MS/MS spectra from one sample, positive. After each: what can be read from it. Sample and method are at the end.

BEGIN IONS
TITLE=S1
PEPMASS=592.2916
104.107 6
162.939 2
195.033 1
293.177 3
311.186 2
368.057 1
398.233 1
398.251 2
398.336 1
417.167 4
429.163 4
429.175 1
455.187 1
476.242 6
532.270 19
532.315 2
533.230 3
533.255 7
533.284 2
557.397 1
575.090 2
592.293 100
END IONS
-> Losses from the precursor: C2H4O2 to 532.270. By mass alone: 104.107 C5H14NO+. Commonly read as 104.107 (choline), though other structures fit. No formula scored well. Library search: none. Eluted at 77 s.

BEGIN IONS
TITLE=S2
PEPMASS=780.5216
184.073 5
264.269 23 C18H34N+
502.500 9 C34H64NO+
520.509 24 C34H66NO2+
682.563 100 C40H76NO7+ (H2O4S lost)
700.575 23 C40H78NO8+ (SO3 lost)
720.284 37
END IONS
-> Tentatively CCCCCCCCCCCCCC=CC(O)C(COC1OC(CO)C(O)C(O)C1OS(=O)(=O)O)NC(=O)CCCCCCCCCCCCCCC or a related isomer (C40H77NO11S, [M+H]+). Eluted at 300 s.

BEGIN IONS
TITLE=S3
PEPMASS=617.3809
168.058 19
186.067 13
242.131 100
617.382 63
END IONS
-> Formula candidates: C39H53O6+ (score 0.15, explains 94%). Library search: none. Eluted at 36 s.

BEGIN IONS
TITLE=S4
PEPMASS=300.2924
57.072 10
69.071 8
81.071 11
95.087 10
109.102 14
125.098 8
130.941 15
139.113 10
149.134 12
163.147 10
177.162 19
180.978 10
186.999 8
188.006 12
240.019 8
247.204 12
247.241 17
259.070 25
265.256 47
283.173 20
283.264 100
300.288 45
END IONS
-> Losses from the precursor: H2O + NH3 to 265.256. By mass alone: 81.071 C6H9+, 69.071 C5H9+. No formula scored well. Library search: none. Eluted at 206 s.

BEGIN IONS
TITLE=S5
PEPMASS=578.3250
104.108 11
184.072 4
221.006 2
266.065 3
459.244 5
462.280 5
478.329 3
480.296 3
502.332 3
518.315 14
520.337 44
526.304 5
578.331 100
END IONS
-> By mass alone: 104.108 C5H14NO+. Commonly read as 104.108 (choline), though other structures fit. Formula candidates: C30H48N3O6S+ (score 0.22, explains 94%). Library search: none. Eluted at 107 s.

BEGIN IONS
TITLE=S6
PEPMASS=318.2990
70.066 1 C4H8N+
88.080 1
95.085 2 C7H11+
132.104 1
155.146 1
216.952 4
240.985 2
256.264 33 C16H34NO+ (C2H6O2 lost)
257.966 3
282.250 3
283.168 3
283.255 5
283.719 3
300.289 4 C18H38NO2+ (H2O lost)
301.212 5
301.233 3
318.299 100 C18H40NO3+ (precursor)
END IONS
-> Likely formula C18H39NO3 ([M+H]+, ion C18H40NO3+). Eluted at 71 s.

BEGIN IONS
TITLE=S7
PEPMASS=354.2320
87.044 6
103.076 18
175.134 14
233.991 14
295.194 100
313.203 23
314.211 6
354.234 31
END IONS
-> By mass alone: 103.076 C5H11O2+, 87.044 C4H7O2+. No formula scored well. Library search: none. Eluted at 144 s.

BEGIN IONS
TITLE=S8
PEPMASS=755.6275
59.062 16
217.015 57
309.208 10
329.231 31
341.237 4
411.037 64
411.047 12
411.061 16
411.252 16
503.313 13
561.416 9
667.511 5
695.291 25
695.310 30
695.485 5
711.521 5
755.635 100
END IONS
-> Formula candidates: C43H89NaO6P+ (score 0.09, explains 57%). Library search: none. Eluted at 200 s.

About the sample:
Source: Homo sapiens
Clinical group: bipolar disorder (type I)
Material: fasted plasma
Method: positive mode QTOF
Data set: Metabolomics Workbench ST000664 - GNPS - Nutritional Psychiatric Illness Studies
